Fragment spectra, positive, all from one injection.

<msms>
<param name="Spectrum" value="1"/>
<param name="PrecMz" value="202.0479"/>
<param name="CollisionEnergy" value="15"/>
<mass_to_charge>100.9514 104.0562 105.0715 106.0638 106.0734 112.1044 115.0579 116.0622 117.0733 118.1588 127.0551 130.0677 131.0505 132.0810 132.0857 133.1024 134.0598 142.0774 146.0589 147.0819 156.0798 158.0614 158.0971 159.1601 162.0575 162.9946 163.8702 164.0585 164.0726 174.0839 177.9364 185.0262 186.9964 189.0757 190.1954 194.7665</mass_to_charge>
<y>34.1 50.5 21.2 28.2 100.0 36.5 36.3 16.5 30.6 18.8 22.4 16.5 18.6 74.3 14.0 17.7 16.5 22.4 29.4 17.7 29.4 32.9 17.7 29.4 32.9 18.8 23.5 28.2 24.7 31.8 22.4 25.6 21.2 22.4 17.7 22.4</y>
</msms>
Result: Best ion formula, uncertain: C9H9NNaO3+. This ion alone may not settle the call. Some main peaks are unassigned, so the spectrum may be mixed. Eluted at 141 s.

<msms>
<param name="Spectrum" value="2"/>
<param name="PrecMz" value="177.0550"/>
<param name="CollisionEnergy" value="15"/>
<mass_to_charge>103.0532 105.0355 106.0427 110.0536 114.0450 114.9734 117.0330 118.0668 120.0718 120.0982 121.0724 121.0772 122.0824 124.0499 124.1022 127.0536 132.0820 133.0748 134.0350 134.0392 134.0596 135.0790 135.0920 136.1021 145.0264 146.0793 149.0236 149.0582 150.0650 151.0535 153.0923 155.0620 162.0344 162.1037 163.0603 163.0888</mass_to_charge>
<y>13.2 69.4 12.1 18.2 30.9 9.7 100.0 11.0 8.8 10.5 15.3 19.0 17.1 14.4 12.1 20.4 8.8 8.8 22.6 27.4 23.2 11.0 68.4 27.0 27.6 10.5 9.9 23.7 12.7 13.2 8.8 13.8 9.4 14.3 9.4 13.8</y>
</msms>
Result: Best ion formula, uncertain: C10H9O3+. Some main peaks are unassigned, so the spectrum may be mixed. Eluted at 143 s.

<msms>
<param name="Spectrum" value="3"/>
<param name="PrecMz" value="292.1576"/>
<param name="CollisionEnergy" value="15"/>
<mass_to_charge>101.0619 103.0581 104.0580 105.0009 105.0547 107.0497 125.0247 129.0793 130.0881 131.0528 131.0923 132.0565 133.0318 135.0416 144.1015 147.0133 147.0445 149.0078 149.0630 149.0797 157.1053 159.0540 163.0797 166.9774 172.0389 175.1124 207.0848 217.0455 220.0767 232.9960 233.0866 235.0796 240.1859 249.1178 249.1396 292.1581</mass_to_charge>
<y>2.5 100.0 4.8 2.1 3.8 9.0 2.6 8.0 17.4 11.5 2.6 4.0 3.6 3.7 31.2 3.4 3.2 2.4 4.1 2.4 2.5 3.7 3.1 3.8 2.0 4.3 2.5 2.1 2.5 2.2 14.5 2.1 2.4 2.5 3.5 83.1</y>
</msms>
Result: Ranked ion formulas (unconfirmed): C13H26NO4S+ 0.55. Top candidate: [M+H]+ of C13H25NO4S. If C13H26NO4S+: assigned ions: 175.1124 C12H15O+, 149.0630 C6H13O2S+, 144.1015 C7H14NO2+, 131.0528 C6H11OS+, 107.0497 C7H7O+, 103.0581 C5H11S+. Eluted at 146 s.

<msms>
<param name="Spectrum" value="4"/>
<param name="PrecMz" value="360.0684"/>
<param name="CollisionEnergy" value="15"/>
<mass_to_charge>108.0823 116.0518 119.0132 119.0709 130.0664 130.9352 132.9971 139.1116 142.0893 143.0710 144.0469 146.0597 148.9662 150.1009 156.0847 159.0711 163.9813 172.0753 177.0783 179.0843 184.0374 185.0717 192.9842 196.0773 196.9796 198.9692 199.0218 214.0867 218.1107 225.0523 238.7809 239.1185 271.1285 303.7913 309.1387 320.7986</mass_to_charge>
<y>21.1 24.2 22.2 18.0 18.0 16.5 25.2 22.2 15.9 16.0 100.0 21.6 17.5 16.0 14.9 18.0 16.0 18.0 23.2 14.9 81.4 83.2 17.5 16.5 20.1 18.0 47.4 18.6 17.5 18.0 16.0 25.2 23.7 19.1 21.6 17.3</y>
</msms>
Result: Mass differences fit C6H8O6 to 184.0374. Fragments with one fitting formula: 130.0664 C9H8N+, 119.0709 C5H11O3+, 108.0823 C7H10N+. Often a marker: 130.0664 (indole methylene); isomers are possible. Eluted at 150 s.

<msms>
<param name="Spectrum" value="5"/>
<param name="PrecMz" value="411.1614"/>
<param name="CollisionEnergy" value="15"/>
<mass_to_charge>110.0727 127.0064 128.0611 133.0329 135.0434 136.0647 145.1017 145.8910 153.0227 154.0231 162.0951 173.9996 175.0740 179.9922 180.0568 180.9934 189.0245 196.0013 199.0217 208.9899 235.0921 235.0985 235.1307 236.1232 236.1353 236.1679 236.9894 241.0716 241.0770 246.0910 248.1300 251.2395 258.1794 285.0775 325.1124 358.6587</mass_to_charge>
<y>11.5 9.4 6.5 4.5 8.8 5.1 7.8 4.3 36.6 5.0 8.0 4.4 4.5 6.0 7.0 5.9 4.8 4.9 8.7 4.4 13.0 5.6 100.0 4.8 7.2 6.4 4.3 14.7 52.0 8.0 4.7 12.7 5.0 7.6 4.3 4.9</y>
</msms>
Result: Mass differences fit C6H8O6 to 235.1307. Fragments with one fitting formula: 145.1017 C11H13+. Eluted at 155 s.

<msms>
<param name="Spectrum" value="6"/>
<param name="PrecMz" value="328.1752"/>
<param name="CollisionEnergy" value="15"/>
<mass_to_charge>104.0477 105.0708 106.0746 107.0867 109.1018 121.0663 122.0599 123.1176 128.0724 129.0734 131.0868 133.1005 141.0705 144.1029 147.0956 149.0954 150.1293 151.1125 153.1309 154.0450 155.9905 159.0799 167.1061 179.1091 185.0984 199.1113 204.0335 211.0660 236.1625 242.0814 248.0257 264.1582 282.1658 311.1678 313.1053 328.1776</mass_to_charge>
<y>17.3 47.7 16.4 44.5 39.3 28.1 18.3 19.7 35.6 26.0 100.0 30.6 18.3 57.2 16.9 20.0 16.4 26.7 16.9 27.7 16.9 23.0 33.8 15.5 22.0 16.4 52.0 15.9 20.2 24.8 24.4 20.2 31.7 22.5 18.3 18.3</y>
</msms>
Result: Best ion formula, uncertain: C16H26NO6+. Eluted at 155 s.
Peak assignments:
105.0708 = C8H9+
107.0867 = C8H11+
109.1018 = C8H13+
121.0663 = C8H9O+
122.0599 = C7H8NO+
123.1176 = C9H15+
131.0868 = C10H11+
133.1005 = C10H13+
141.0705 = C11H9+
144.1029 = C7H14NO2+
149.0954 = C10H13O+
150.1293 = C10H16N+
151.1125 = C10H15O+
159.0799 = C11H11O+
167.1061 = C10H15O2+
199.1113 = C14H15O+
264.1582 = C15H22NO3+ (loss of CH2O2 + H2O)
328.1776 = C16H26NO6+ (precursor)
Possible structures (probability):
C=C(C)C(=O)OCC(=O)OC12CC3CC(O)(CC(O)(C3)C1)C2 as [M+NH4]+ (0.09)
CCC1(C(=O)O)C=C(C)C(CNCC(OC)OC)=C(C(=O)O)C1 as [M+H]+ (0.05)
CCCC#CC#CC=CCOC1OC(CO)C(O)C(O)C1O as [M+NH4]+ (0.04)
something else (0.82)

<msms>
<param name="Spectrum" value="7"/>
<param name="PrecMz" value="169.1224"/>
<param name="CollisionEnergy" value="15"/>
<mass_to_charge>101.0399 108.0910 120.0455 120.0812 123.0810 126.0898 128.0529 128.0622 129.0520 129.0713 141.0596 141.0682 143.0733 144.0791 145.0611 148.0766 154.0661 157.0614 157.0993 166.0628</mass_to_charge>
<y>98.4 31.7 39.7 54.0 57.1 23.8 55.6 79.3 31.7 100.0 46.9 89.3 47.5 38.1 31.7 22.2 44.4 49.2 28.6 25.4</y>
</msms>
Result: Mass differences fit C2H6O to 123.0810. Eluted at 156 s.

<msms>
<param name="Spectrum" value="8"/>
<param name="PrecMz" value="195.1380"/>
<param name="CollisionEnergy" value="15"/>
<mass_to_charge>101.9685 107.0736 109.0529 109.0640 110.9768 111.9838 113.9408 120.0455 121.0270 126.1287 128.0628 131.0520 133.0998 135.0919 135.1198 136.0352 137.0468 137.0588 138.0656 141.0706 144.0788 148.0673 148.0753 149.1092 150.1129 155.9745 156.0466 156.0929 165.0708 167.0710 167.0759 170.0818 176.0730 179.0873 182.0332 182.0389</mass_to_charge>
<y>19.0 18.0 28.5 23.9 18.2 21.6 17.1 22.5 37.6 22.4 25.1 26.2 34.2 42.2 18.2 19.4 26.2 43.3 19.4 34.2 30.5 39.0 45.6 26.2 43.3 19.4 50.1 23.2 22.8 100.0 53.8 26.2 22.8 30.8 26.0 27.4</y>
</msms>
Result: Best ion formula, uncertain: C12H19O2+. Some main peaks are unassigned, so the spectrum may be mixed. Eluted at 156 s.

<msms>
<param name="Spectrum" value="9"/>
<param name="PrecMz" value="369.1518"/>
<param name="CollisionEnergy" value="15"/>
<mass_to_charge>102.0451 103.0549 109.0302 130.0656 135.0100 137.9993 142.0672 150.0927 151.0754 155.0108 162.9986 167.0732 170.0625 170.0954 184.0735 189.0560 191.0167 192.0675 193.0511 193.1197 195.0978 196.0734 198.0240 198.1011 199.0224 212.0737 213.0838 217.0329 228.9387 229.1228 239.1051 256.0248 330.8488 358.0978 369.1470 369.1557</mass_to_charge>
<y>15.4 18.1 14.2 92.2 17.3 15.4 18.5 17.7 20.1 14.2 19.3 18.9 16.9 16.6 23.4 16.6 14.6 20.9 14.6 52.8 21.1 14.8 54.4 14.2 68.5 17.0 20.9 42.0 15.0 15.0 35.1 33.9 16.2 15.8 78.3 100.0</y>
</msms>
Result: Best ion formula, uncertain: C16H26NaO8+. A better scan would help confirm this. Eluted at 158 s.

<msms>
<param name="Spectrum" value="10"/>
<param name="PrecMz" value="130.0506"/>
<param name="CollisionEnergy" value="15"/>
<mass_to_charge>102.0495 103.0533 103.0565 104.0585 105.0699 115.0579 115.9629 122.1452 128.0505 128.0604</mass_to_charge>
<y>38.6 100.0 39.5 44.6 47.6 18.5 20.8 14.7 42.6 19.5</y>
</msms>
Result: Best ion formula, uncertain: C5H8NO3+. A better scan would help confirm this. Some main peaks are unassigned, so the spectrum may be mixed. Eluted at 159 s.

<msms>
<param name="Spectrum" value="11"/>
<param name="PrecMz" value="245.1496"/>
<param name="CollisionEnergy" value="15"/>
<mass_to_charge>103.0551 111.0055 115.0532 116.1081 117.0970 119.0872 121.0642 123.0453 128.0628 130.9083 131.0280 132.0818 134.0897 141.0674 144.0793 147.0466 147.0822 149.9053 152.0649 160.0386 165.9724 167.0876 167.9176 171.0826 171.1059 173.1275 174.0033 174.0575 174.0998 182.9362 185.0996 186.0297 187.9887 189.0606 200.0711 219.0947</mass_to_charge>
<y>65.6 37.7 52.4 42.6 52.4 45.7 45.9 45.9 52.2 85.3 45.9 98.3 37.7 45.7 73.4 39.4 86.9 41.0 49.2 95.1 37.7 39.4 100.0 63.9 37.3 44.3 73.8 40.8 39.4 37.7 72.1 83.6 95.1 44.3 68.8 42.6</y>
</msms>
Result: Best ion formula, uncertain: C11H21N2O4+. This ion alone may not settle the call. Some main peaks are unassigned, so the spectrum may be mixed. Eluted at 160 s.

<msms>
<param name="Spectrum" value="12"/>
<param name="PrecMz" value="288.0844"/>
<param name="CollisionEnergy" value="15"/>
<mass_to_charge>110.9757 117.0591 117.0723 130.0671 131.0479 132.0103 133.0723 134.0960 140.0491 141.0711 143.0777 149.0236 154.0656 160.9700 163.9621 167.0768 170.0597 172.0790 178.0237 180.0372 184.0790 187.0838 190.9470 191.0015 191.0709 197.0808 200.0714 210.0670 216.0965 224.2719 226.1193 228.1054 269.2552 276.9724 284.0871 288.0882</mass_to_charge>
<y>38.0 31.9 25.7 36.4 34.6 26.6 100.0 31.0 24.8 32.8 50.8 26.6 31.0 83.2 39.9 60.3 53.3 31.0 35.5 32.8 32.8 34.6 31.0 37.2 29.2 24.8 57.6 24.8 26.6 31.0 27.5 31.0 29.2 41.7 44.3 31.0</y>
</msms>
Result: No annotation. Eluted at 162 s.

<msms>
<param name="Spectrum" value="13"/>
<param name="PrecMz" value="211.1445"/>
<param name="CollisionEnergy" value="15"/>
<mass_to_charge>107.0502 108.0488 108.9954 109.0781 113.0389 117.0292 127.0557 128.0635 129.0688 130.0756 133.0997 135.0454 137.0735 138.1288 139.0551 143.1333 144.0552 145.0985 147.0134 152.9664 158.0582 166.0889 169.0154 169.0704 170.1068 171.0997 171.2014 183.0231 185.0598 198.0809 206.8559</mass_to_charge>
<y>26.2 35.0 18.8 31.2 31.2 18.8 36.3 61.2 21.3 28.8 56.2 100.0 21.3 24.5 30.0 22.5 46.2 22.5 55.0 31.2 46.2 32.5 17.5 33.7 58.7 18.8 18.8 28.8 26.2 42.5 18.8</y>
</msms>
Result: Best ion formula, uncertain: C11H19N2O2+. A better scan would help confirm this. Some main peaks are unassigned, so the spectrum may be mixed. Eluted at 162 s.

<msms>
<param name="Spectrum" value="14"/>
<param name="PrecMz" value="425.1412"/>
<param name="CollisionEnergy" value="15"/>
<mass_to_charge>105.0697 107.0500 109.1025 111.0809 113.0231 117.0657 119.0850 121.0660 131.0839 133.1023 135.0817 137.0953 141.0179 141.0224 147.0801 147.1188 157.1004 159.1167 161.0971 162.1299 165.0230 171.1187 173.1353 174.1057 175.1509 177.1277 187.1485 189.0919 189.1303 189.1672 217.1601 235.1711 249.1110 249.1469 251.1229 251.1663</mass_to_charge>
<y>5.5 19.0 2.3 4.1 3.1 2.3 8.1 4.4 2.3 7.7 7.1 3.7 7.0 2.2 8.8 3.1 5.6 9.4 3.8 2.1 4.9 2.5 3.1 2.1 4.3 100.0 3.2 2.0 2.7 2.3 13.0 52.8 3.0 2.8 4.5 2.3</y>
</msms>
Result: Fragments with one fitting formula: 159.1167 C12H15+, 135.0817 C9H11O+, 133.1023 C10H13+, 107.0500 C7H7O+, 105.0697 C8H9+. Ranked ion formulas (unconfirmed): C24H25O5S+ 0.09. Eluted at 164 s.

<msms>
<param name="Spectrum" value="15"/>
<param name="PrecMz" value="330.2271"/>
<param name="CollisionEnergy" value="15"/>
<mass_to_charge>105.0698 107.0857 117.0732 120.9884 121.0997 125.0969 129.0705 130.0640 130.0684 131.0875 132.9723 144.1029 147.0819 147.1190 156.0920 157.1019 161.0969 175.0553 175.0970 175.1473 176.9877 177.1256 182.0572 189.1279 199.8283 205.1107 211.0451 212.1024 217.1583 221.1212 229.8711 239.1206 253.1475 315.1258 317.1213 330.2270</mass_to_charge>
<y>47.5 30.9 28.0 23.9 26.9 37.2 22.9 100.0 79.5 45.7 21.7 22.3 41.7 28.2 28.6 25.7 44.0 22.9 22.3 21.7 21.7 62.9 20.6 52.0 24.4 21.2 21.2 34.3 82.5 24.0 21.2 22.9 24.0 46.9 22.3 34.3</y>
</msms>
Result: Fragments with one fitting formula: 157.1019 C12H13+, 144.1029 C7H14NO2+, 129.0705 C10H9+, 107.0857 C8H11+, 105.0698 C8H9+. Eluted at 165 s.

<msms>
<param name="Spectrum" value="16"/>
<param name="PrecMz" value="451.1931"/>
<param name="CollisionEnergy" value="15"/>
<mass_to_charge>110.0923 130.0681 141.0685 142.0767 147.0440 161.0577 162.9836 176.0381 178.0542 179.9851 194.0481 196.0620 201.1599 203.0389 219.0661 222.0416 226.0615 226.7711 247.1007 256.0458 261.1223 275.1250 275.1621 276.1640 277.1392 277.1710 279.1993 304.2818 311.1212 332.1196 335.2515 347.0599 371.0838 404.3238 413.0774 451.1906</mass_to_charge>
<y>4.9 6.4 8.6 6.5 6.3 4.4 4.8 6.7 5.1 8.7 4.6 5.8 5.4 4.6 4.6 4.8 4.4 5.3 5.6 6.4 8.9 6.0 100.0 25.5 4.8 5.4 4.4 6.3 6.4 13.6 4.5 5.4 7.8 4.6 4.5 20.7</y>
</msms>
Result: Ion C21H32NaO9+, likely [M+Na]+ of C21H32O9; structure open. A better scan would help confirm this. Eluted at 167 s.
Peak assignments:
147.0440 = C9H7O2+
161.0577 = C8H10NaO2+
162.9836 = C2H4NaO7+
203.0389 = C4H11O9+
219.0661 = C12H11O4+
275.1250 = C14H20NaO4+
275.1621 = C15H24NaO3+
277.1392 = C14H22NaO4+
451.1906 = C21H32NaO9+ (precursor)

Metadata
MS platform: Waters SYNAPT G2-S
